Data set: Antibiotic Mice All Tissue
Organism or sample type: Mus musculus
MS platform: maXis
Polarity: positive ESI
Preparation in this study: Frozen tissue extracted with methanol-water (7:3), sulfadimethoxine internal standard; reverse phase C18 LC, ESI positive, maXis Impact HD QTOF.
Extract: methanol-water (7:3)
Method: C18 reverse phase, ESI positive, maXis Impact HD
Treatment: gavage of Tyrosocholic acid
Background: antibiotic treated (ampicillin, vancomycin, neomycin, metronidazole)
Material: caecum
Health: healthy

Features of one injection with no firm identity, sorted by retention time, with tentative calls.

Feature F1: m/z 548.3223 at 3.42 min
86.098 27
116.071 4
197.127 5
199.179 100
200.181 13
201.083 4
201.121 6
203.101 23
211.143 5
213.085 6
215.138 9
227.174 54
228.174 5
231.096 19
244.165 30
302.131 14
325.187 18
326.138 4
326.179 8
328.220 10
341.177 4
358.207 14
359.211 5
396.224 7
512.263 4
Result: Best ion formula, uncertain: C27H50NO8S+. This spectrum alone may not be enough to confirm it. Much of the strong signal is not assigned to this ion.

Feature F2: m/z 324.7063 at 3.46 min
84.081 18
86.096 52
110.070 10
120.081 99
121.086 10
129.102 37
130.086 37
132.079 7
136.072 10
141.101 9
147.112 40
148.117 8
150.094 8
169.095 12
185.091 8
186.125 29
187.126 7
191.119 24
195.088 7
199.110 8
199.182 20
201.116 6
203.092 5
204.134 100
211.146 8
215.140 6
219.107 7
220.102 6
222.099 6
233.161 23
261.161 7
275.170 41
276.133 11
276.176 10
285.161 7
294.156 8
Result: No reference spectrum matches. No confident formula. Low-mass fragments fit 120.081 C8H10N+, 86.096 C5H12N+, 84.081 C5H10N+. Commonly read as 120.081 (phenylalanine immonium), 86.096 (leucine or isoleucine immonium), 84.081 (lysine or pipecolate immonium), though other structures fit.

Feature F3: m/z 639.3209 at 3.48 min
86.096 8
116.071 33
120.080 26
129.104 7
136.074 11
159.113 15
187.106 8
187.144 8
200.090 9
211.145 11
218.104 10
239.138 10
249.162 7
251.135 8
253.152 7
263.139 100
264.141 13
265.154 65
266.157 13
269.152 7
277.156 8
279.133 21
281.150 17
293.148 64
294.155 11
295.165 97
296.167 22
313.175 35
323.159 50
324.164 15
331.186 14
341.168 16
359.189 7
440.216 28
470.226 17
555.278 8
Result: C30H47N4O11+; most likely C30H46N4O11 as [M+H]+. No structure assigned.
Peak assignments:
  359.189 = C14H31O10+
  331.186 = C15H27N2O6+
  323.159 = C16H23N2O5+
  313.175 = C15H25N2O5+
  295.165 = C15H23N2O4+
  294.155 = C12H24NO7+
  293.148 = C15H21N2O4+
  281.150 = C14H21N2O4+
  279.133 = C14H19N2O4+
  265.154 = C14H21N2O3+
  263.139 = C14H19N2O3+
  251.135 = C8H19N4O5+
  249.162 = C19H21+
  239.138 = C12H19N2O3+
  218.104 = C12H14N2O2+•
  211.145 = C11H19N2O2+
  200.090 = C9H14NO4+
  187.144 = C9H19N2O2+
  187.106 = C8H15N2O3+
  159.113 = C7H15N2O2+
  136.074 = C8H10NO+
  120.080 = C8H10N+
  116.071 = C5H10NO2+
  86.096 = C5H12N+
Chance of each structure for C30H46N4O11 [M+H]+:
  CC(C)CC(NC(=O)C(NCC(=O)C(O)C(O)C(O)CO)C(C)O)C(=O)NC(Cc1ccccc1)C(=O)N1CCCC1C(=O)O (in silico): 11%
  CCC(C)C(NC(=O)C(NCC(=O)C(O)C(O)C(O)CO)C(C)O)C(=O)NC(Cc1ccccc1)C(=O)N1CCCC1C(=O)O (in silico): 6%
  other: 83%

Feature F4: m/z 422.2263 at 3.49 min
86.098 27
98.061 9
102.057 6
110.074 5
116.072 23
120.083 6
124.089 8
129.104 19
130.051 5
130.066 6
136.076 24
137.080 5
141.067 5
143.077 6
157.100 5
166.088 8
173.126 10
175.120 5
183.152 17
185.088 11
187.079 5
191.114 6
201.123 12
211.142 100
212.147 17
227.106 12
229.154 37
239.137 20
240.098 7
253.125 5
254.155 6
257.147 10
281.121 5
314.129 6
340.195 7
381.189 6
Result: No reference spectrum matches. No confident formula. Low-mass fragments fit 116.072 C5H10NO2+, 98.061 C5H8NO+.

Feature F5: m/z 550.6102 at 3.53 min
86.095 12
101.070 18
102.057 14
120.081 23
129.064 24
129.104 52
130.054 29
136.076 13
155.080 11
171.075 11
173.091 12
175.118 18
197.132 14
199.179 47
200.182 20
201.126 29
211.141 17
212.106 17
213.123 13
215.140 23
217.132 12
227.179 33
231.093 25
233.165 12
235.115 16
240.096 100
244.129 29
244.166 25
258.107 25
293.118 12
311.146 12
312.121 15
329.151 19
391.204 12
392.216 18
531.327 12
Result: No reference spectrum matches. No confident formula. Low-mass fragments fit 120.081 C8H10N+, 101.070 C4H9N2O+, 86.095 C5H12N+. Commonly read as 120.081 (phenylalanine immonium), though other structures fit.

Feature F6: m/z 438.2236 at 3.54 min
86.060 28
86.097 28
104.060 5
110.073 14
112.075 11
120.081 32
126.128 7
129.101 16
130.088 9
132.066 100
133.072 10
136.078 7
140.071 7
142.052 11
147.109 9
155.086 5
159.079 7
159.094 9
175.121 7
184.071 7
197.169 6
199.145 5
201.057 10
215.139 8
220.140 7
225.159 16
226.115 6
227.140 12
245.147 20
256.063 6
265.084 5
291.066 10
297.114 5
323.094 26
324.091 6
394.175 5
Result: Best ion formula, uncertain: C21H32N3O7+.
Peak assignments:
  227.140 = C11H19N2O3+
  225.159 = C12H21N2O2+
  215.139 = C10H19N2O3+
  199.145 = C10H19N2O2+
  184.071 = C7H10N3O3+
  175.121 = C11H15N2+
  159.079 = C11H11O+
  142.052 = C9H6N2+•
  140.071 = C7H10NO2+
  132.066 = C5H10NO3+
  129.101 = C6H13N2O+
  126.128 = C8H16N+
  120.081 = C8H10N+
  112.075 = C6H10NO+
  86.097 = C5H12N+
  86.060 = C4H8NO+
Chance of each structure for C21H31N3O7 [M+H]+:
  CC(C)CC(NC(=O)C(N)CC(CO)C(=O)O)C(=O)NC(Cc1ccccc1)C(=O)O (in silico): 12%
  other: 88%

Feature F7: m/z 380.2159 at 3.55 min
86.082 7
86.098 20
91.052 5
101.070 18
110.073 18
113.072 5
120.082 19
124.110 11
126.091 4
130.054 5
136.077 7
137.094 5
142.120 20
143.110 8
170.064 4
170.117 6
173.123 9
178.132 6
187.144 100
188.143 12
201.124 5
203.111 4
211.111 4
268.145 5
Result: Tentatively Thr-Ile-Phe, CCC(C)C(NC(=O)C(N)C(C)O)C(=O)NC(Cc1ccccc1)C(=O)O or a related isomer (C19H29N3O5, [M+H]+). A better scan would help confirm this.
Peak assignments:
  268.145 = C16H18N3O+
  201.124 = C9H17N2O3+
  188.143 = C13H18N+
  187.144 = C9H19N2O2+
  170.117 = C9H16NO2+
  126.091 = C7H12NO+
  101.070 = C4H9N2O+
Chance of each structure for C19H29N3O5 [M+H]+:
  Thr-Ile-Phe, CCC(C)C(NC(=O)C(N)C(C)O)C(=O)NC(Cc1ccccc1)C(=O)O: 7%
  Ile-Thr-Phe, CCC(C)C(N)C(=O)NC(C(=O)NC(Cc1ccccc1)C(=O)O)C(C)O: 4%
  Leu-Thr-Phe, CC(C)CC(N)C(=O)NC(C(=O)NC(Cc1ccccc1)C(=O)O)C(C)O: 4%
  Thr-Leu-Phe, CC(C)CC(NC(=O)C(N)C(C)O)C(=O)NC(Cc1ccccc1)C(=O)O: 3%
  other: 82%

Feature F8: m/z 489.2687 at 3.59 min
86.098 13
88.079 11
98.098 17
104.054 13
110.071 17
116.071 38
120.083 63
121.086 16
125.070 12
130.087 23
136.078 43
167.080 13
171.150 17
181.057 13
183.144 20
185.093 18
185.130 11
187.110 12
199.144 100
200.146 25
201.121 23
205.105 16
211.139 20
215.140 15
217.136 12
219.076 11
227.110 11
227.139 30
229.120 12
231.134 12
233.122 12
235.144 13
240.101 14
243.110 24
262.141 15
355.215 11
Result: Best ion formula, uncertain: C25H37N4O6+. A better scan would help confirm this.
Peak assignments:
  355.215 = C20H27N4O2+
  240.101 = C15H14NO2+
  235.144 = C13H19N2O2+
  231.134 = C10H19N2O4+
  229.120 = C13H15N3O+•
  227.139 = C11H19N2O3+
  219.076 = C11H11N2O3+
  215.140 = C10H19N2O3+
  211.139 = C6H19N4O4+
  199.144 = C10H19N2O2+
  187.110 = C11H13N3+•
  185.093 = C8H13N2O3+
  171.150 = C9H19N2O+
  167.080 = C8H11N2O2+
  130.087 = C6H12NO2+
  125.070 = C6H9N2O+
  116.071 = C5H10NO2+
  110.071 = C5H8N3+

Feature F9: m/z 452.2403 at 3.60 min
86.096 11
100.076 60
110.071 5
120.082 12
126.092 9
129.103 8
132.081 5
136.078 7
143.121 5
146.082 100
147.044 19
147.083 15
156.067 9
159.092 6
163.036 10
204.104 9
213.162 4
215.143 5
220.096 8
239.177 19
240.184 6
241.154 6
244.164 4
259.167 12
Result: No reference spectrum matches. No confident formula. Low-mass fragments fit 129.103 C6H13N2O+, 126.092 C7H12NO+, 120.082 C8H10N+, 100.076 C5H10NO+, 86.096 C5H12N+.

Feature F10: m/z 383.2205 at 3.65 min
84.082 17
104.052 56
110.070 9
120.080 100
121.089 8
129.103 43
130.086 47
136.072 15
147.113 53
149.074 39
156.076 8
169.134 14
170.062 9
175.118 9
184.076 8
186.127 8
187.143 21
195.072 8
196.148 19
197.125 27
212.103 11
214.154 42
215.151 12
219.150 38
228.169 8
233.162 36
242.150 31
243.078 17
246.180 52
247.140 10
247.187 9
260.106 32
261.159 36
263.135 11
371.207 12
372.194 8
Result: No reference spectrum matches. No confident formula. Low-mass fragments fit 129.103 C6H13N2O+, 120.080 C8H10N+. Commonly read as 120.080 (phenylalanine immonium), though other structures fit.

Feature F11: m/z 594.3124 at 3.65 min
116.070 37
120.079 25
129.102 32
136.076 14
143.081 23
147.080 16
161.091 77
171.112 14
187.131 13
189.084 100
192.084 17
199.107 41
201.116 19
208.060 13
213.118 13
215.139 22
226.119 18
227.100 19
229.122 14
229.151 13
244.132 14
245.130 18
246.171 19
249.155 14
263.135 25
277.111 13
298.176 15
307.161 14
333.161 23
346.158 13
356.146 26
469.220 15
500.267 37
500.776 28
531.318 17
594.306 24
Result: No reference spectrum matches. No confident formula. Low-mass fragments fit 161.091 C6H13N2O3+, 136.076 C8H10NO+, 116.070 C5H10NO2+.

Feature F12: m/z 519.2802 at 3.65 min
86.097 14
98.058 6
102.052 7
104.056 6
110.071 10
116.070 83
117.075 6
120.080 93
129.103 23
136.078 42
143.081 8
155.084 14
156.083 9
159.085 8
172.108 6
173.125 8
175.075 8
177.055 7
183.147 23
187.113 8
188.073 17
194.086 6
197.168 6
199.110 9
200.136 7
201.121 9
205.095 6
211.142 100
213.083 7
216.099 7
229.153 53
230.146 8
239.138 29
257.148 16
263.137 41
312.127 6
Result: C26H39N4O7+; most likely C26H38N4O7 as [M+H]+. No structure assigned.
Peak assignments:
  263.137 = C14H19N2O3+
  257.148 = C12H21N2O4+
  239.138 = C12H19N2O3+
  229.153 = C11H21N2O3+
  213.083 = C4H13N4O6+
  211.142 = C11H19N2O2+
  177.055 = C10H9O3+
  175.075 = C11H11O2+
  172.108 = C7H14N3O2+
  143.081 = C6H11N2O2+
  129.103 = C6H13N2O+
  120.080 = C8H10N+
  116.070 = C5H10NO2+
  110.071 = C5H8N3+
  86.097 = C5H12N+

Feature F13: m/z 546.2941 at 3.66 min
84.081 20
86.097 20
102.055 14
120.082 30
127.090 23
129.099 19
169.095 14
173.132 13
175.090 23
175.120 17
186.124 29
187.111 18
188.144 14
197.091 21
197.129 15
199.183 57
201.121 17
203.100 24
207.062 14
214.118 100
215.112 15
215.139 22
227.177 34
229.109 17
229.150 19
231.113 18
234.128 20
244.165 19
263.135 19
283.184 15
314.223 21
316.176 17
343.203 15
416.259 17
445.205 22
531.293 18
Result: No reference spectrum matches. No confident formula. Low-mass fragments fit 173.132 C13H17+, 102.055 C4H8NO2+, 86.097 C5H12N+, 84.081 C5H10N+. Commonly read as 86.097 (leucine or isoleucine immonium), 84.081 (lysine or pipecolate immonium), though other structures fit.

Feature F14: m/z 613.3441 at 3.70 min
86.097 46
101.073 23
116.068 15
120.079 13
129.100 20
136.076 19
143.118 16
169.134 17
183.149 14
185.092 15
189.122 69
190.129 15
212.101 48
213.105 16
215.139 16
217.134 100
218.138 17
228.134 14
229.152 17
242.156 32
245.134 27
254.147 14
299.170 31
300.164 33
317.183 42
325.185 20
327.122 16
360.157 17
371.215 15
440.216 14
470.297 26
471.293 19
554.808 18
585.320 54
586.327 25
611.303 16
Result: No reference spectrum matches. No confident formula. Low-mass fragments fit 169.134 C9H17N2O+, 143.118 C7H15N2O+, 136.076 C8H10NO+, 86.097 C5H12N+. Commonly read as 136.076 (tyrosine immonium), 86.097 (leucine or isoleucine immonium), though other structures fit.

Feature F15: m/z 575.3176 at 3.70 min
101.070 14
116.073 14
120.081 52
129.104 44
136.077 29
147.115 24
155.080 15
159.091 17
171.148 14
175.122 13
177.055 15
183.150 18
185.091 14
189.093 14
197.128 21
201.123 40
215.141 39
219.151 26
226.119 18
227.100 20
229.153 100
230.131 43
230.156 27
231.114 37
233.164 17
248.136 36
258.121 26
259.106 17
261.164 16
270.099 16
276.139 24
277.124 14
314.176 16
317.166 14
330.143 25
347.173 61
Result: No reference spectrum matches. No confident formula. Low-mass fragments fit 120.081 C8H10N+, 101.070 C4H9N2O+. Commonly read as 120.081 (phenylalanine immonium), though other structures fit.

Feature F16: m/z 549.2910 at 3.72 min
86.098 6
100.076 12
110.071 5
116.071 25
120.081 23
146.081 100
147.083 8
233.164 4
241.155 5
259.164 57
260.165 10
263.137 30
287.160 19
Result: Best ion formula, uncertain: C27H41N4O8+.
Peak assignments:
  287.160 = C13H23N2O5+
  263.137 = C14H19N2O3+
  259.164 = C12H23N2O4+
  241.155 = C12H21N2O3+
  233.164 = C14H21N2O+
  146.081 = C6H12NO3+
  120.081 = C8H10N+
  116.071 = C5H10NO2+
  110.071 = C5H8N3+
  100.076 = C5H10NO+
